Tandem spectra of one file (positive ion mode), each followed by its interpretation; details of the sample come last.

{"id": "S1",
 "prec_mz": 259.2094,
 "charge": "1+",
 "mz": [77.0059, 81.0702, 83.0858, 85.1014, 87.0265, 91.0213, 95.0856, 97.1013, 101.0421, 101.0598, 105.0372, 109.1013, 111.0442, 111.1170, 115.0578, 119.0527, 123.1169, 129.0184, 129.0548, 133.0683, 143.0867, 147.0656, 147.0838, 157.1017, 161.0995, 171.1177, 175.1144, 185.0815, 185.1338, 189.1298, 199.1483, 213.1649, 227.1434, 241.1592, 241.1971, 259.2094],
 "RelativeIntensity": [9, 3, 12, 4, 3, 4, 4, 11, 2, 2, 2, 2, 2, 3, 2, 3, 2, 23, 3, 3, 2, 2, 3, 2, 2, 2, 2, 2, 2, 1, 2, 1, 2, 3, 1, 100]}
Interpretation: C15H31OS+; most likely C15H30OS as [M+H]+. No structure assigned. This scan alone may not settle the call. Eluted at 10.6 min.
Annotated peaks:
- m/z 259.2094 C15H31OS+ precursor
- m/z 175.1144 C9H19OS+ loss of C6H12
- m/z 161.0995 C8H17OS+ loss of C7H14
- m/z 147.0838 C7H15OS+ loss of C8H16
- m/z 133.0683 C6H13OS+ loss of C9H18
- m/z 123.1169 C9H15+ loss of C6H16OS
- m/z 119.0527 C5H11OS+ loss of C10H20
- m/z 115.0578 C6H11S+ loss of C9H20O
- m/z 111.1170 C8H15+ loss of C7H16OS
- m/z 109.1013 C8H13+ loss of C7H18OS
- m/z 105.0372 C4H9OS+ loss of C11H22
- m/z 101.0421 C5H9S+ loss of C10H22O
- m/z 97.1013 C7H13+ loss of C8H18OS
- m/z 95.0856 C7H11+ loss of C8H20OS
- m/z 91.0213 C3H7OS+ loss of C12H24
- m/z 87.0265 C4H7S+ loss of C11H24O
- m/z 85.1014 C6H13+ loss of C9H18OS
- m/z 83.0858 C6H11+ loss of C9H20OS
- m/z 81.0702 C6H9+ loss of C9H22OS
- m/z 77.0059 C2H5OS+ loss of C13H26

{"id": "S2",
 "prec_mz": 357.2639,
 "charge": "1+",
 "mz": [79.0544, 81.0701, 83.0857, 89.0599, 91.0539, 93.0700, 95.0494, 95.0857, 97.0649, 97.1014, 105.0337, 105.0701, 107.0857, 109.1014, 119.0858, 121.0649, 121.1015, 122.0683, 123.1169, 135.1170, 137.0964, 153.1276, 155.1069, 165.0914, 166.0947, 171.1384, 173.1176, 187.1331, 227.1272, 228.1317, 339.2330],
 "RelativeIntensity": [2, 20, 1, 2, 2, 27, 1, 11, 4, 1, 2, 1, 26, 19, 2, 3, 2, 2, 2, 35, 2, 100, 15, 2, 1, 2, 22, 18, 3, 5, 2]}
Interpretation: C20H37O5+; most likely C20H36O5 as [M+H]+. No structure assigned. Eluted at 10.6 min.
Annotated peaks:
- m/z 187.1331 C10H19O3+ loss of C10H18O2
- m/z 173.1176 C9H17O3+ loss of C11H20O2
- m/z 155.1069 C9H15O2+
- m/z 153.1276 C10H17O+
- m/z 135.1170 C10H15+
- m/z 109.1014 C8H13+
- m/z 107.0857 C8H11+
- m/z 95.0857 C7H11+
- m/z 93.0700 C7H9+
- m/z 81.0701 C6H9+

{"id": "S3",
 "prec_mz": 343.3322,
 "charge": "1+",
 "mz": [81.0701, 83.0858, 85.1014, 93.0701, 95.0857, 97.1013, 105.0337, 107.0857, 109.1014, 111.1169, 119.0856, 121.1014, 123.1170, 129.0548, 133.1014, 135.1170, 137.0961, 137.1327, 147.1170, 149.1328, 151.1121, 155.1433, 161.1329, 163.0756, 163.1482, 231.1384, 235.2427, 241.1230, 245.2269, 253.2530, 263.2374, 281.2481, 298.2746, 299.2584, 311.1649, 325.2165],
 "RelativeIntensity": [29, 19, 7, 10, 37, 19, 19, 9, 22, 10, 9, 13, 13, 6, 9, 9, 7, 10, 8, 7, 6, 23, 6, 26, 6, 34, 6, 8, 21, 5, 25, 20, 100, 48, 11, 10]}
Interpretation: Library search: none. No confident formula. Losses from the precursor: C2H7N to 298.2746. Low-mass fragments fit 155.1433 C10H19O+, 137.1327 C10H17+, 137.0961 C9H13O+, 135.1170 C10H15+, 133.1014 C10H13+, 129.0548 C6H9O3+, 123.1170 C9H15+, 121.1014 C9H13+, 119.0856 C9H11+, 111.1169 C8H15+, 109.1014 C8H13+, 107.0857 C8H11+, 97.1013 C7H13+, 95.0857 C7H11+, 93.0701 C7H9+, 85.1014 C6H13+, 83.0858 C6H11+, 81.0701 C6H9+. Eluted at 10.6 min.

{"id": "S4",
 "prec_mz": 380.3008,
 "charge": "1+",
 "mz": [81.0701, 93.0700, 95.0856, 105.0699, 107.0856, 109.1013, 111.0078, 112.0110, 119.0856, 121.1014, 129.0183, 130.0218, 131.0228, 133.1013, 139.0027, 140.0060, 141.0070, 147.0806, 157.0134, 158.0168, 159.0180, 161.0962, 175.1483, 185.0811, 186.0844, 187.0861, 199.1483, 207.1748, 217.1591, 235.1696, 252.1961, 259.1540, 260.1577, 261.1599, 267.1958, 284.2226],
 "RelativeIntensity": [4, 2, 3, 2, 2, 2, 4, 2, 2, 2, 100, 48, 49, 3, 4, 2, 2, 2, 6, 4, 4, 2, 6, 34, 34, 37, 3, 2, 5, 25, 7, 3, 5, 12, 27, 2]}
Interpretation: Best ion formula, uncertain: C19H42NO6+. This scan alone may not settle the call. Eluted at 10.6 min.

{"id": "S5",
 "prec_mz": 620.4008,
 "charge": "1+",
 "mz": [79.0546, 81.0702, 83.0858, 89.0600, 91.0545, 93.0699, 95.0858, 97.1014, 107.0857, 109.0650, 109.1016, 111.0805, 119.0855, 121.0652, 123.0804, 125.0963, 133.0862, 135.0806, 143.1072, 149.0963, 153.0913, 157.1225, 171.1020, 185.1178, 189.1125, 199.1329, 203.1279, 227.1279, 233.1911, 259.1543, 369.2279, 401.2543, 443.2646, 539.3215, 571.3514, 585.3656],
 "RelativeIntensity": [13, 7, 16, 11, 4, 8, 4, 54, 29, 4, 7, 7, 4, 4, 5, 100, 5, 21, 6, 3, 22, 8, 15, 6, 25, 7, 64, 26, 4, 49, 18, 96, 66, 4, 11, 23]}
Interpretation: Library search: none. Tentative formulas, best first: C31H58NO11+, score 0.71. If right, neutral C31H54O11, [M+NH4]+. If C31H58NO11+: fragments: 585.3656 C31H53O10+, 539.3215 C29H47O9+, 443.2646 C23H39O8+, 401.2543 C21H37O7+, 369.2279 C20H33O6+, 259.1543 C13H23O5+, 227.1279 C12H19O4+, 203.1279 C10H19O4+, 199.1329 C11H19O3+, 189.1125 C9H17O4+, 185.1178 C10H17O3+, 171.1020 C9H15O3+, 157.1225 C9H17O2+, 153.0913 C9H13O2+, 143.1072 C8H15O2+, 135.0806 C9H11O+, 133.0862 C6H13O3+, 125.0963 C8H13O+, 123.0804 C8H11O+, 111.0805 C7H11O+, 109.1016 C8H13+, 107.0857 C8H11+, 97.1014 C7H13+, 95.0858 C7H11+, 93.0699 C7H9+, 91.0545 C7H7+, 89.0600 C4H9O2+, 83.0858 C6H11+, 81.0702 C6H9+, 79.0546 C6H7+. Eluted at 10.6 min.

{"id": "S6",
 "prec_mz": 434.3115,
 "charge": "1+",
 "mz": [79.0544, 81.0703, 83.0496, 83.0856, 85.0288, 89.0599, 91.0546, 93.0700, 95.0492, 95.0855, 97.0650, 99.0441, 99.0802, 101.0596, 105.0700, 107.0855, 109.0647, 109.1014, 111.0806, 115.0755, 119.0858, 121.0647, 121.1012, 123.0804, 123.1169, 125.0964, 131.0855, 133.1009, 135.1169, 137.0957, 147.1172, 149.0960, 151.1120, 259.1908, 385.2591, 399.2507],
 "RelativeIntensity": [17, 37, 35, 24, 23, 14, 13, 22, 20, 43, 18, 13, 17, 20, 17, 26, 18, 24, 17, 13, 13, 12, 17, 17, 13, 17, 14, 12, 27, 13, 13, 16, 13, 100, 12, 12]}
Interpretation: C22H44NO7+; most likely C22H40O7 as [M+NH4]+. No structure assigned. Eluted at 10.6 min.
Annotated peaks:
- m/z 385.2591 C21H37O6+ loss of CH7NO
- m/z 259.1908 C14H27O4+ loss of C8H17NO3
- m/z 151.1120 C10H15O+
- m/z 149.0960 C10H13O+
- m/z 147.1172 C11H15+
- m/z 137.0957 C9H13O+
- m/z 135.1169 C10H15+
- m/z 133.1009 C10H13+
- m/z 131.0855 C10H11+
- m/z 125.0964 C8H13O+
- m/z 123.1169 C9H15+
- m/z 123.0804 C8H11O+
- m/z 121.1012 C9H13+
- m/z 121.0647 C8H9O+
- m/z 119.0858 C9H11+
- m/z 115.0755 C6H11O2+
- m/z 111.0806 C7H11O+
- m/z 109.1014 C8H13+
- m/z 109.0647 C7H9O+
- m/z 107.0855 C8H11+
- m/z 105.0700 C8H9+
- m/z 101.0596 C5H9O2+
- m/z 99.0802 C6H11O+
- m/z 99.0441 C5H7O2+
- m/z 97.0650 C6H9O+
- m/z 95.0855 C7H11+
- m/z 95.0492 C6H7O+
- m/z 93.0700 C7H9+
- m/z 91.0546 C7H7+
- m/z 89.0599 C4H9O2+
- m/z 85.0288 C4H5O2+
- m/z 83.0856 C6H11+
- m/z 83.0496 C5H7O+
- m/z 81.0703 C6H9+
- m/z 79.0544 C6H7+

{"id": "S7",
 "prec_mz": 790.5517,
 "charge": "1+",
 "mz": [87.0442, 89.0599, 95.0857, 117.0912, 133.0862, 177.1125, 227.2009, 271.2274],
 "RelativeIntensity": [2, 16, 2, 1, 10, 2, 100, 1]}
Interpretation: [M+NH4]+ of C38H76O15; probably CCCCCCCCCCCC(=O)OCCOCCOCCOCCOCCOCCOCCOCCOCCOCCOCCOCCOCCO or a near isomer. Likely class: Fatty Acyls. Eluted at 10.6 min.
Annotated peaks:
- m/z 227.2009 C14H27O2+
- m/z 133.0862 C6H13O3+
- m/z 89.0599 C4H9O2+
Structure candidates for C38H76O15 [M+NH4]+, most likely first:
- 0.72 CCCCCCCCCCCC(=O)OCCOCCOCCOCCOCCOCCOCCOCCOCCOCCOCCOCCOCCO
- 0.28 not listed

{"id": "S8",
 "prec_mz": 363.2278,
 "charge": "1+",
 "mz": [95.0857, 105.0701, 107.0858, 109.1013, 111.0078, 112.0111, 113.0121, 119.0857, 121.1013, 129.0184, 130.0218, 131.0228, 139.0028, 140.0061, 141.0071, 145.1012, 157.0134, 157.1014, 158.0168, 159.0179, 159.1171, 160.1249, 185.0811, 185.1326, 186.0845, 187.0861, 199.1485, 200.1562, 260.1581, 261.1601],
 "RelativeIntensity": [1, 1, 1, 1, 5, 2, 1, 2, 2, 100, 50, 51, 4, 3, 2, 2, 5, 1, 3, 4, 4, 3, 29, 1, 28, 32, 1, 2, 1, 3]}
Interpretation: Best ion formula, uncertain: C18H33O7+. The selected precursor is its M+2 isotope peak. Eluted at 10.6 min.

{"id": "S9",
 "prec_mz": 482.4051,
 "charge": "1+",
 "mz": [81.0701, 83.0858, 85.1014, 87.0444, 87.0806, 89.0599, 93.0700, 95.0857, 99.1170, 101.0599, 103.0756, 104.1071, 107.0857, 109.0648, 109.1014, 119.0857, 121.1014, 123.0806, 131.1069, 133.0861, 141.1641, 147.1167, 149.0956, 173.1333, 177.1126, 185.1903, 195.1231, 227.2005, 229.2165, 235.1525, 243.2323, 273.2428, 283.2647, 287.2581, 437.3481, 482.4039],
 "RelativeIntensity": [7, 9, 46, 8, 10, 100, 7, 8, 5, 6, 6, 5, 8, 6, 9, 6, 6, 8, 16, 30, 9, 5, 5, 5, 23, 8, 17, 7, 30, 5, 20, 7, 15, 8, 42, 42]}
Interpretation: Best ion formula, uncertain: C25H56NO7+. This scan alone may not settle the call. Eluted at 10.7 min.
Annotated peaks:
- m/z 482.4039 C25H56NO7+ precursor
- m/z 437.3481 C23H49O7+ loss of C2H7N
- m/z 243.2323 C15H31O2+
- m/z 229.2165 C14H29O2+
- m/z 227.2005 C14H27O2+
- m/z 195.1231 C8H19O5+
- m/z 185.1903 C12H25O+
- m/z 173.1333 C13H17+
- m/z 149.0956 C10H13O+
- m/z 147.1167 C11H15+
- m/z 141.1641 C10H21+
- m/z 131.1069 C7H15O2+
- m/z 123.0806 C8H11O+
- m/z 121.1014 C9H13+
- m/z 119.0857 C9H11+
- m/z 109.1014 C8H13+
- m/z 109.0648 C7H9O+
- m/z 107.0857 C8H11+
- m/z 103.0756 C5H11O2+
- m/z 101.0599 C5H9O2+
- m/z 99.1170 C7H15+
- m/z 95.0857 C7H11+
- m/z 93.0700 C7H9+
- m/z 87.0806 C5H11O+
- m/z 87.0444 C4H7O2+
- m/z 85.1014 C6H13+
- m/z 83.0858 C6H11+
- m/z 81.0701 C6H9+
Structure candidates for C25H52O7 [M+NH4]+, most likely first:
- 0.22 CCCCCCCCCCCCCOCCOCCOCCOCCOCCOCCO
- 0.78 not listed

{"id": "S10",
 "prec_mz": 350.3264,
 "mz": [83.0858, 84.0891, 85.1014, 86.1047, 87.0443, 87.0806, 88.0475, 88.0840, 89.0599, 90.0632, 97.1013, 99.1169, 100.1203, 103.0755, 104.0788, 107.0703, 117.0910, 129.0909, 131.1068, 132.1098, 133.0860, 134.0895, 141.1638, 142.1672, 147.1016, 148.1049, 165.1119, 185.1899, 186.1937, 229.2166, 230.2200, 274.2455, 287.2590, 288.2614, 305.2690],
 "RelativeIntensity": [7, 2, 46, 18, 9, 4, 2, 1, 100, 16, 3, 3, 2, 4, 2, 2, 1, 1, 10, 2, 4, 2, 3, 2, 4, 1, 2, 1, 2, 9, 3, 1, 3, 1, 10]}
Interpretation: C19H44NO4+; most likely C19H40O4 as [M+NH4]+. No structure assigned. Eluted at 10.7 min.
Annotated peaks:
- m/z 305.2690 C17H37O4+ loss of C2H7N
- m/z 147.1016 C7H15O3+
- m/z 131.1068 C7H15O2+
- m/z 103.0755 C5H11O2+
- m/z 87.0443 C4H7O2+
- m/z 85.1014 C6H13+
- m/z 83.0858 C6H11+

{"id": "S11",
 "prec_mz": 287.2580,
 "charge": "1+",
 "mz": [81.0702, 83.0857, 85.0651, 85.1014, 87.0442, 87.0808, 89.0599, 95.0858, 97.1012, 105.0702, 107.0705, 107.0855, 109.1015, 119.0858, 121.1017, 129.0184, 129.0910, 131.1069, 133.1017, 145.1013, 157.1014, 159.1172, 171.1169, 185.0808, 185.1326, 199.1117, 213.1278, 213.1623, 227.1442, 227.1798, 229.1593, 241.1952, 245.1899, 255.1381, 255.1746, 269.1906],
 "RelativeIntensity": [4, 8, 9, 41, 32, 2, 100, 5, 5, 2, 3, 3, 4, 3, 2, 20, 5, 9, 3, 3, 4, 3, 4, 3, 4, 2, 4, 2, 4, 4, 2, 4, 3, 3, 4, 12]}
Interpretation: C17H35O3+; most likely C17H34O3 as [M+H]+. No structure assigned. Eluted at 10.7 min.
Annotated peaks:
- m/z 131.1069 C7H15O2+ loss of C10H20O
- m/z 129.0910 C7H13O2+ loss of C10H22O
- m/z 97.1012 C7H13+ loss of C10H22O3
- m/z 95.0858 C7H11+ loss of C10H24O3
- m/z 87.0442 C4H7O2+
- m/z 85.1014 C6H13+
- m/z 85.0651 C5H9O+
- m/z 83.0857 C6H11+
- m/z 81.0702 C6H9+
Structure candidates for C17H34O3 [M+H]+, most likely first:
- 0.44 1-[2-(2-prop-2-enoxyethoxy)ethoxy]decane, C=CCOCCOCCOCCCCCCCCCC
- 0.56 not listed

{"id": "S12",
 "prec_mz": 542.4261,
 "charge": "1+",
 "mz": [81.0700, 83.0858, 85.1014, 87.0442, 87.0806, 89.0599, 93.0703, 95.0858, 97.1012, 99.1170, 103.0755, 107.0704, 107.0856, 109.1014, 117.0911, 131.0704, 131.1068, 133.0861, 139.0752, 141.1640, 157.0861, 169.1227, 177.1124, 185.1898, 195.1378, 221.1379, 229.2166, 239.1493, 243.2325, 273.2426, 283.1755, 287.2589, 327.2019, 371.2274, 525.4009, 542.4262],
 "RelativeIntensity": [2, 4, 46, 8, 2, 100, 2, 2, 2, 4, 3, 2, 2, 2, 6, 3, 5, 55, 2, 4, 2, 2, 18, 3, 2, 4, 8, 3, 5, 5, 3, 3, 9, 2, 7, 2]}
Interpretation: Tentatively CCCCCCCCCCCOCCOCCOCCOCCOCCOCCOCCOCCO or a related isomer (C27H56O9, [M+NH4]+). Likely class: Organooxygen compounds. Eluted at 10.7 min.
Annotated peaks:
- m/z 542.4262 C27H60NO9+ precursor
- m/z 525.4009 C27H57O9+ loss of NH3
- m/z 327.2019 C14H31O8+
- m/z 273.2426 C16H33O3+
- m/z 243.2325 C15H31O2+
- m/z 229.2166 C14H29O2+
- m/z 177.1124 C8H17O4+
- m/z 133.0861 C6H13O3+
- m/z 131.1068 C7H15O2+
- m/z 117.0911 C6H13O2+
- m/z 99.1170 C7H15+
- m/z 89.0599 C4H9O2+
- m/z 87.0442 C4H7O2+
- m/z 85.1014 C6H13+
- m/z 83.0858 C6H11+

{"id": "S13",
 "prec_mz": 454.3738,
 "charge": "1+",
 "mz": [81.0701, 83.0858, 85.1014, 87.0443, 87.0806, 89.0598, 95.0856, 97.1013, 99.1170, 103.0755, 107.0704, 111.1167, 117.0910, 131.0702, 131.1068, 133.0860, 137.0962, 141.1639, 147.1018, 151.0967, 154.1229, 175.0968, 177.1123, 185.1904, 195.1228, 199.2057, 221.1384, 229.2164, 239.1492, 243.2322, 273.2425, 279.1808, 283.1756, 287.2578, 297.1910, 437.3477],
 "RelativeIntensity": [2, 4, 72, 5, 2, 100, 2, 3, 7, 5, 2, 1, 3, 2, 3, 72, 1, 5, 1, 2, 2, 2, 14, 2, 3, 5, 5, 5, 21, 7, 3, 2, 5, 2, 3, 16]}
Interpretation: C23H52NO7+; most likely C23H48O7 as [M+NH4]+. No structure assigned. Likely class: Organooxygen compounds. Eluted at 10.7 min.
Annotated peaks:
- m/z 437.3477 C23H49O7+ loss of NH3
- m/z 283.1756 C12H27O7+ loss of C11H25N
- m/z 243.2322 C15H31O2+
- m/z 239.1492 C10H23O6+
- m/z 229.2164 C14H29O2+
- m/z 221.1384 C10H21O5+
- m/z 199.2057 C13H27O+
- m/z 177.1123 C8H17O4+
- m/z 141.1639 C10H21+
- m/z 133.0860 C6H13O3+
- m/z 103.0755 C5H11O2+
- m/z 99.1170 C7H15+
- m/z 89.0598 C4H9O2+
- m/z 87.0443 C4H7O2+
- m/z 85.1014 C6H13+
Structure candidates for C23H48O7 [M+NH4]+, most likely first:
- 0.10 CCCCCCCCCCCOCCOCCOCCOCCOCCOCCO
- 0.10 CCCCCCCCCCOCC(C)OCCOCCOCCOCCOCCO (in silico)
- 0.80 not listed

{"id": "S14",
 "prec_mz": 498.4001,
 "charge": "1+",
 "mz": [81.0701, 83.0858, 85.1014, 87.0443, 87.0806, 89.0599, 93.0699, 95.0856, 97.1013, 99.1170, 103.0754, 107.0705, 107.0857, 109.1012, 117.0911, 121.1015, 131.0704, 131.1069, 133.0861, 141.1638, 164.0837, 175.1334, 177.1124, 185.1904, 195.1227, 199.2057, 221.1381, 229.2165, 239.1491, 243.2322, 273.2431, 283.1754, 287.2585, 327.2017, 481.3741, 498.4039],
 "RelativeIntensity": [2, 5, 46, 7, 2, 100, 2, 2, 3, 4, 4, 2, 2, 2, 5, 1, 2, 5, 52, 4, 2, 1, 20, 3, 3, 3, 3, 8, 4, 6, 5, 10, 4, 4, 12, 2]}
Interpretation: Tentatively CCCCCCCCCCCOCCOCCOCCOCCOCCOCCOCCO or a related isomer (C25H52O8, [M+NH4]+). Likely class: Organooxygen compounds. Eluted at 10.7 min.
Annotated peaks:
- m/z 498.4039 C25H56NO8+ precursor
- m/z 481.3741 C25H53O8+ loss of NH3
- m/z 283.1754 C12H27O7+
- m/z 273.2431 C16H33O3+
- m/z 243.2322 C15H31O2+
- m/z 239.1491 C10H23O6+
- m/z 229.2165 C14H29O2+
- m/z 177.1124 C8H17O4+
- m/z 133.0861 C6H13O3+
- m/z 131.1069 C7H15O2+
- m/z 117.0911 C6H13O2+
- m/z 99.1170 C7H15+
- m/z 89.0599 C4H9O2+
- m/z 87.0443 C4H7O2+
- m/z 85.1014 C6H13+
- m/z 83.0858 C6H11+

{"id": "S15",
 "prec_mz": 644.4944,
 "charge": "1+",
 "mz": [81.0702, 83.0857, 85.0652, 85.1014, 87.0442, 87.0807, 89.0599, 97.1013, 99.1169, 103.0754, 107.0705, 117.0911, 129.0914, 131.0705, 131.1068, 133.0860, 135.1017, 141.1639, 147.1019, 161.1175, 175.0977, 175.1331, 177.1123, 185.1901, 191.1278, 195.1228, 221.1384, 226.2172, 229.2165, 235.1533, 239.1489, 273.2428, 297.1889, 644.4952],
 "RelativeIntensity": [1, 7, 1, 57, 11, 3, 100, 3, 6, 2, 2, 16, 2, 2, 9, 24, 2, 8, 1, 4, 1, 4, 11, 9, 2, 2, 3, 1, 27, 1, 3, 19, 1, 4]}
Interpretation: Tentatively CCCCCCCCCCCCOCCOCCOCCOCCOCCOCCOCCOCCOCCOCCO or a related isomer (C32H66O11, [M+NH4]+). Likely class: Organooxygen compounds. Eluted at 10.7 min.
Annotated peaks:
- m/z 644.4952 C32H70NO11+ precursor
- m/z 273.2428 C16H33O3+
- m/z 229.2165 C14H29O2+
- m/z 185.1901 C12H25O+
- m/z 177.1123 C8H17O4+
- m/z 175.1331 C9H19O3+
- m/z 141.1639 C10H21+
- m/z 133.0860 C6H13O3+
- m/z 131.1068 C7H15O2+
- m/z 117.0911 C6H13O2+
- m/z 99.1169 C7H15+
- m/z 89.0599 C4H9O2+
- m/z 87.0442 C4H7O2+
- m/z 85.1014 C6H13+
- m/z 83.0857 C6H11+

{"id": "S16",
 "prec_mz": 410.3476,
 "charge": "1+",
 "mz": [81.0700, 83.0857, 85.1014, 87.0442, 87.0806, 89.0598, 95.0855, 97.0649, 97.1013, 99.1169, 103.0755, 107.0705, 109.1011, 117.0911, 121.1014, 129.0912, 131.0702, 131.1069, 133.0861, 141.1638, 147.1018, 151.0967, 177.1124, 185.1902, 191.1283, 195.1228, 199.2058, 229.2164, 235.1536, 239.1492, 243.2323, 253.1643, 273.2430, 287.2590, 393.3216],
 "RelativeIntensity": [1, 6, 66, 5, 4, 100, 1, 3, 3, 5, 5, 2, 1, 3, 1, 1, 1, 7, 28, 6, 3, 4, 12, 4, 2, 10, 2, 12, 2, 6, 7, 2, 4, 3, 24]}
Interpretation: Tentatively 2-[2-[2-[2-(2-undecoxyethoxy)ethoxy]ethoxy]ethoxy]ethanol, CCCCCCCCCCCOCCOCCOCCOCCOCCO or a related isomer (C21H44O6, [M+NH4]+). Likely class: Organooxygen compounds. Eluted at 10.8 min.
Annotated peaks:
- m/z 393.3216 C21H45O6+ loss of NH3
- m/z 239.1492 C10H23O6+ loss of C11H25N
- m/z 195.1228 C8H19O5+
- m/z 185.1902 C12H25O+
- m/z 141.1638 C10H21+
- m/z 131.1069 C7H15O2+
- m/z 103.0755 C5H11O2+
- m/z 99.1169 C7H15+
- m/z 87.0442 C4H7O2+
- m/z 85.1014 C6H13+
- m/z 83.0857 C6H11+

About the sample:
Source given for the study: environmental samples
Mass spectrometer: Q Exactive
Study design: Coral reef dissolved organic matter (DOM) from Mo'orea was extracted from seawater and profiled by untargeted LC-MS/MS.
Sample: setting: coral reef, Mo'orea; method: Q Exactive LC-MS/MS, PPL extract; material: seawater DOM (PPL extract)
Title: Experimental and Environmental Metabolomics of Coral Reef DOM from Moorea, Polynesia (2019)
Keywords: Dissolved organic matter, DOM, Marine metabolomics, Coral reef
